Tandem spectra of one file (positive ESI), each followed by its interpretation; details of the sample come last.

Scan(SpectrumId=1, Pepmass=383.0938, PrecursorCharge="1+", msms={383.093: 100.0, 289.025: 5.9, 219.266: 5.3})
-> Tentative composition C15H20NaO10+. A better scan would help confirm this. RT 100 s.

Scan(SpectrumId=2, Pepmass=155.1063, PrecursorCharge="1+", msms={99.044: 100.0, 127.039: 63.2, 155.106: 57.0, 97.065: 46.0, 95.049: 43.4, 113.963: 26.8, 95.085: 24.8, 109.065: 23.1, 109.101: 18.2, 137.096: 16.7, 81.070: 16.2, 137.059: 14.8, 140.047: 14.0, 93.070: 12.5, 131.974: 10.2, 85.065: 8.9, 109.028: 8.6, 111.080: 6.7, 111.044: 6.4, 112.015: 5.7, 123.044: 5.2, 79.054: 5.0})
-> Likely formula C9H14O2 ([M+H]+, ion C9H15O2+). Confidence 0.84. RT 105 s.
Annotated peaks: 79.054 = C6H7+ loss of C3H8O2; 81.070 = C6H9+ loss of C3H6O2; 85.065 = C5H9O+ loss of C4H6O; 93.070 = C7H9+ loss of C2H6O2; 95.049 = C6H7O+ loss of C3H8O; 95.085 = C7H11+ loss of C2H4O2; 97.065 = C6H9O+ loss of C3H6O; 99.044 = C5H7O2+ loss of C4H8; 109.065 = C7H9O+ loss of C2H6O; 109.101 = C8H13+ loss of CH2O2; 111.044 = C6H7O2+ loss of C3H8; 111.080 = C7H11O+ loss of C2H4O; 137.096 = C9H13O+ loss of H2O; 155.106 = precursor

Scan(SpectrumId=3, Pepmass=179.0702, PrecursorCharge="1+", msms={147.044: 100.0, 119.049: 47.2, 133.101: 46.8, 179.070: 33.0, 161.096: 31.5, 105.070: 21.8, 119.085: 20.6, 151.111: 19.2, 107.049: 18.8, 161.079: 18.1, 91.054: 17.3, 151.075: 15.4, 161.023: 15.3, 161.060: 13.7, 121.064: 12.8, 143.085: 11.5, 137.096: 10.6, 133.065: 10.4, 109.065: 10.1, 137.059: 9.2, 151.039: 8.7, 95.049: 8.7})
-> [M+H]+ of C10H10O3; a weak lead is Methyl 4-hydroxycinnamate, COC(=O)C=Cc1ccc(O)cc1 or something close to it. Confidence 0.54. RT 105 s.
Annotated peaks: 91.054 = C7H7+ loss of C3H4O3; 95.049 = C6H7O+ loss of C4H4O2; 105.070 = C8H9+ loss of C2H2O3; 107.049 = C7H7O+ loss of C3H4O2; 109.065 = C7H9O+ loss of C3H2O2; 119.049 = C8H7O+ loss of C2H4O2; 121.064 = C8H9O+ loss of C2H2O2; 133.065 = C9H9O+ loss of CH2O2; 137.059 = C8H9O2+ loss of C2H2O; 147.044 = C9H7O2+ loss of CH4O; 151.039 = C8H7O3+ loss of C2H4; 151.075 = C9H11O2+ loss of CO; 161.060 = C10H9O2+ loss of H2O; 179.070 = precursor
Structure candidates for C10H10O3 [M+H]+, most likely first: Methyl 4-hydroxycinnamate, COC(=O)C=Cc1ccc(O)cc1: 0.34; Coniferyl aldehyde, COc1cc(C=CC=O)ccc1O: 0.07; other: 0.59

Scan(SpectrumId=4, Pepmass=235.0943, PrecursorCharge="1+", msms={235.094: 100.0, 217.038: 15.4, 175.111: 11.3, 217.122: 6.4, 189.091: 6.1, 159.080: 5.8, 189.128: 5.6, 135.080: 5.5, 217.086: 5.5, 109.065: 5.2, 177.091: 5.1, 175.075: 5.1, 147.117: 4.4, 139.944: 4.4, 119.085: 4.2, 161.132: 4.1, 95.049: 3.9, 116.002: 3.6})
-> Tentative composition C11H16NaO4+. Another ion of the same compound would help confirm this. RT 109 s.

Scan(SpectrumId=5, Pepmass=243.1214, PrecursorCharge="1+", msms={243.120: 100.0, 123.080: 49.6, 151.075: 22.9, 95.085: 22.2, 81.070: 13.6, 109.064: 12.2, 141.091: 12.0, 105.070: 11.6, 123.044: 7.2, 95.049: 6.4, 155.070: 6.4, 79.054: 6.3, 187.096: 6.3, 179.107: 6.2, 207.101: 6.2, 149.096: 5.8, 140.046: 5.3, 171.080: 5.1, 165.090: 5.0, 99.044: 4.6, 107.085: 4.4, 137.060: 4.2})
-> Precursor loses 2 H2O to 207.101, C6H10O5 to 81.070. Candidate ion formulas, none certain: C12H19O5+ (score 0.51, explains 100%). Top candidate: [M+H]+ of C12H18O5. Under C12H19O5+: main product ions: 207.101 C12H15O3+, 187.096 C9H15O4+, 179.107 C11H15O2+, 171.080 C12H11O+, 165.090 C10H13O2+, 155.070 C8H11O3+, 151.075 C9H11O2+, 149.096 C10H13O+, 141.091 C8H13O2+, 137.060 C8H9O2+, 123.080 C8H11O+, 123.044 C7H7O2+, 109.064 C7H9O+, 107.085 C8H11+, 105.070 C8H9+, 99.044 C5H7O2+, 95.085 C7H11+, 95.049 C6H7O+, 81.070 C6H9+, 79.054 C6H7+. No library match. RT 110 s.

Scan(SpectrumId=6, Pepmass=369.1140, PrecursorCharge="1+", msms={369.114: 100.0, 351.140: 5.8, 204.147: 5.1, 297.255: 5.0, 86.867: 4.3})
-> Tentative composition C15H22NaO9+. A better scan would help confirm this. RT 110 s.

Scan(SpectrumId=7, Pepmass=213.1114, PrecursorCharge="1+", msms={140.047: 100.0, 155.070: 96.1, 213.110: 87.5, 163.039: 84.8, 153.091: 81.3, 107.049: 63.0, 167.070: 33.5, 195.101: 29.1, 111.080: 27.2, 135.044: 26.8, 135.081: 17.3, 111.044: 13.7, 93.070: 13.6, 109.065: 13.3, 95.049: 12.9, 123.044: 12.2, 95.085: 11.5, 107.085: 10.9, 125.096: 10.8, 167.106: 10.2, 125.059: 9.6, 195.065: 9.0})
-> Precursor loses H2O to 195.101, CH2O2 to 167.106, C2H6O to 167.070, C2H4O2 to 153.091. Low-mass fragments fit 155.070 C8H11O3+, 125.059 C7H9O2+, 123.044 C7H7O2+, 111.080 C7H11O+, 111.044 C6H7O2+, 109.065 C7H9O+, 107.085 C8H11+, 107.049 C7H7O+, 95.085 C7H11+, 95.049 C6H7O+, 93.070 C7H9+. No confident formula. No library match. RT 110 s.

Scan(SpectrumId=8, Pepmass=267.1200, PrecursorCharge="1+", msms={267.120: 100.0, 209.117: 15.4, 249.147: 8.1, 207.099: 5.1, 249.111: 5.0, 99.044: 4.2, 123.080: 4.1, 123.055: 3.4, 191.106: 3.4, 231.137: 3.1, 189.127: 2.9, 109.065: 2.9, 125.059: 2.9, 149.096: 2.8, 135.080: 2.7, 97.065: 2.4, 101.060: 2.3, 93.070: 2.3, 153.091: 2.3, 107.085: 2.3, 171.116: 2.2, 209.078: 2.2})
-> Likely formula C12H20O5 ([M+Na]+, ion C12H20NaO5+). Confidence 0.83. RT 111 s.
Annotated peaks: 93.070 = C7H9+ loss of C5H11NaO5; 97.065 = C6H9O+ loss of C6H11NaO4; 99.044 = C5H7O2+ loss of C7H13NaO3; 101.060 = C5H9O2+ loss of C7H11NaO3; 107.085 = C8H11+ loss of C4H9NaO5; 109.065 = C7H9O+ loss of C5H11NaO4; 123.080 = C8H11O+ loss of C4H9NaO4; 125.059 = C7H9O2+ loss of C5H11NaO3; 149.096 = C10H13O+ loss of C2H7NaO4; 153.091 = C9H13O2+ loss of C3H7NaO3; 191.106 = C12H15O2+ loss of H5NaO3; 207.099 = C10H16NaO3+ loss of C2H4O2; 209.078 = C9H14NaO4+ loss of C3H6O; 209.117 = C12H17O3+ loss of H3NaO2; 267.120 = precursor

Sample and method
Organism listed for the study: Homo sapiens
MS platform: Q Exactive
Study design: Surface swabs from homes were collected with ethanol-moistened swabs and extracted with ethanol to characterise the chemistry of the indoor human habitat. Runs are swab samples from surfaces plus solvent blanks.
Extract: ethanol
Material: surface swab
Setting: house
Title: Homechem LCMS data
